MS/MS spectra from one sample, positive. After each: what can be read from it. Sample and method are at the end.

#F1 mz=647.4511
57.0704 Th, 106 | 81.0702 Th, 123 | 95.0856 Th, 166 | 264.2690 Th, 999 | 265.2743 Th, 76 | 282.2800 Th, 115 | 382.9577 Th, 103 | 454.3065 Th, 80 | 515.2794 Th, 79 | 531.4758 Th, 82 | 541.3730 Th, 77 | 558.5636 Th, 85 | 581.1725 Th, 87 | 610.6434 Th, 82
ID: By mass alone: 95.0856 C7H11+, 81.0702 C6H9+, 57.0704 C4H9+. No formula scored well. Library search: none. RT = 453 s

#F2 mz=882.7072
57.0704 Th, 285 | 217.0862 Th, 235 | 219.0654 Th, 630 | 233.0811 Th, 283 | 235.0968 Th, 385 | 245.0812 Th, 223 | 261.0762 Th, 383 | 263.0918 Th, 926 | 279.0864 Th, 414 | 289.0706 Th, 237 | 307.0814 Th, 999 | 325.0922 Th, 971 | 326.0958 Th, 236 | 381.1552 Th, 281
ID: By mass alone: 57.0704 C4H9+. No formula scored well. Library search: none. RT = 448 s

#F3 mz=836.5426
57.0705 Th, 122 (C4H9+) | 67.0547 Th, 105 (C5H7+) | 71.0859 Th, 79 (C5H11+) | 79.0545 Th, 100 (C6H7+) | 81.0702 Th, 161 (C6H9+) | 83.0858 Th, 70 (C6H11+) | 85.1014 Th, 67 (C6H13+) | 86.0966 Th, 200 (C5H12N+) | 91.0545 Th, 94 (C7H7+) | 93.0701 Th, 82 (C7H9+) | 95.0857 Th, 163 (C7H11+) | 109.1013 Th, 77 (C8H13+) | 184.0736 Th, 999 (C5H15NO4P+) | 185.0771 Th, 70
ID: Tentative composition C46H79NO10P+. Likely class: Glycerophospholipids. RT = 494 s

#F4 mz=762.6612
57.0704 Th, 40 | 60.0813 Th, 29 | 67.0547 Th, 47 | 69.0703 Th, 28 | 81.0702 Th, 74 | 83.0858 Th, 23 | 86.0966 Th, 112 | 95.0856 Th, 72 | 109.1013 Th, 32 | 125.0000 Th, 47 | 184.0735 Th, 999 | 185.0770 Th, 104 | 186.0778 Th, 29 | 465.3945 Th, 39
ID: By mass alone: 95.0856 C7H11+, 86.0966 C5H12N+, 81.0702 C6H9+. No formula scored well. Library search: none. RT = 489 s

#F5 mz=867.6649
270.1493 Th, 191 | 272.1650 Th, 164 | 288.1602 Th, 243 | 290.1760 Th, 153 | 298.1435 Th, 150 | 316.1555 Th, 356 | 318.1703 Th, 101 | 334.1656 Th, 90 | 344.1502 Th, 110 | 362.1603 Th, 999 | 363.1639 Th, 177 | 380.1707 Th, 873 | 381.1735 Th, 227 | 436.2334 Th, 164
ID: No formula scored well. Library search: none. RT = 431 s

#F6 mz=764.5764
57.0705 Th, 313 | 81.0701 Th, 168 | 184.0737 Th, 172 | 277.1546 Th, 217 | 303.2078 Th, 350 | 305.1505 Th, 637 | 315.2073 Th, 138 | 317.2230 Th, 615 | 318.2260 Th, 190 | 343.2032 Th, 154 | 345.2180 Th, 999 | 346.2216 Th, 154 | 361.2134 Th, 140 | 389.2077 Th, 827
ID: By mass alone: 81.0701 C6H9+. No formula scored well. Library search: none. RT = 445 s

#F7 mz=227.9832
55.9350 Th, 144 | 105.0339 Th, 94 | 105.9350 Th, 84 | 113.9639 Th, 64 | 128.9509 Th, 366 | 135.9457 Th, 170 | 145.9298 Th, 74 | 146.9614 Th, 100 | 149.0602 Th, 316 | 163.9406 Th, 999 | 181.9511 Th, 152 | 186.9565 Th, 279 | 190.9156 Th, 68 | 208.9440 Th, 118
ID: Reads as inorganic or metal-containing ion. RT = 542 s

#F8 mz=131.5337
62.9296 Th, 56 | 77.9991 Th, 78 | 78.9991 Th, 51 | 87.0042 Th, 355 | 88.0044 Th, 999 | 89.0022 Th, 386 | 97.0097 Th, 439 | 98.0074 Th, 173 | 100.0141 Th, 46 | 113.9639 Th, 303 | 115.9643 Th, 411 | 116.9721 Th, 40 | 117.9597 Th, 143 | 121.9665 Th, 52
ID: Reads as inorganic or metal-containing ion. This scan alone may not settle the call. RT = 497 s

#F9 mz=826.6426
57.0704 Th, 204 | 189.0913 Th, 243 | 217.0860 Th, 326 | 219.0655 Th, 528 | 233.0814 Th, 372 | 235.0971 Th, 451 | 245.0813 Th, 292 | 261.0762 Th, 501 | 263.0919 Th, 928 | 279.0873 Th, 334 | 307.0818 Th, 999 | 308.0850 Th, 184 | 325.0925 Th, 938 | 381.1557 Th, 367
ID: By mass alone: 57.0704 C4H9+. No formula scored well. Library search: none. RT = 456 s

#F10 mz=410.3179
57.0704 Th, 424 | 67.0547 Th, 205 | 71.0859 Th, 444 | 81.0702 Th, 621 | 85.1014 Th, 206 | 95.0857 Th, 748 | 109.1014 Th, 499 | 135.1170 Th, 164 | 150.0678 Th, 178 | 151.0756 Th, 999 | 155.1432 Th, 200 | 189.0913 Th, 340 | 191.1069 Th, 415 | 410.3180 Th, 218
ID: By mass alone: 155.1432 C10H19O+, 151.0756 C9H11O2+, 135.1170 C10H15+, 109.1014 C8H13+, 95.0857 C7H11+, 85.1014 C6H13+, 81.0702 C6H9+, 71.0859 C5H11+, 67.0547 C5H7+, 57.0704 C4H9+. No formula scored well. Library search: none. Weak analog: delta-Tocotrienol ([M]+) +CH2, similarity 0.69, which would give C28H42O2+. RT = 437 s

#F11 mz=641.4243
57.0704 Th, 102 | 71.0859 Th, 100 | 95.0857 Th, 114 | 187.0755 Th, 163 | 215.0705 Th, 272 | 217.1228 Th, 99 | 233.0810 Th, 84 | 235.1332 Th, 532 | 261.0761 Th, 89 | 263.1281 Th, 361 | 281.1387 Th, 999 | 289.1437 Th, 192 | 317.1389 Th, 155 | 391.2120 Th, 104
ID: By mass alone: 95.0857 C7H11+, 71.0859 C5H11+, 57.0704 C4H9+. No formula scored well. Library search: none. RT = 431 s

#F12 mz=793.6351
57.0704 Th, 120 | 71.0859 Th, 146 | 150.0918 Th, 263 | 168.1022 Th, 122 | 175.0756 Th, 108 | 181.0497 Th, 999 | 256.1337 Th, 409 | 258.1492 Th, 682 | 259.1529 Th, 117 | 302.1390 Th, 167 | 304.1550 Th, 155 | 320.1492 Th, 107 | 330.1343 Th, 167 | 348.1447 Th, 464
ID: Tentative composition C49H86NaO6+. Another ion of the same compound would help confirm this. Much of the strong signal is not assigned to this ion. RT = 459 s

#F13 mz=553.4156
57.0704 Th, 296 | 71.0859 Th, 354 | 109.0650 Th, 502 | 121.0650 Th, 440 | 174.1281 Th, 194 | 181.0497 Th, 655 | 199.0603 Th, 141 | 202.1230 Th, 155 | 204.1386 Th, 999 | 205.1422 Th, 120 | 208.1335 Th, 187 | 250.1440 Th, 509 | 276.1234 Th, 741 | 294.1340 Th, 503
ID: By mass alone: 174.1281 C12H16N+, 121.0650 C8H9O+, 109.0650 C7H9O+, 71.0859 C5H11+, 57.0704 C4H9+. No formula scored well. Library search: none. RT = 415 s

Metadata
Source: Mus musculus
Mass spectrometer: Q Exactive
Method: C18 positive mode DDA Q Exactive
Title: Maternal Infant Mouse Antibiotics
MassIVE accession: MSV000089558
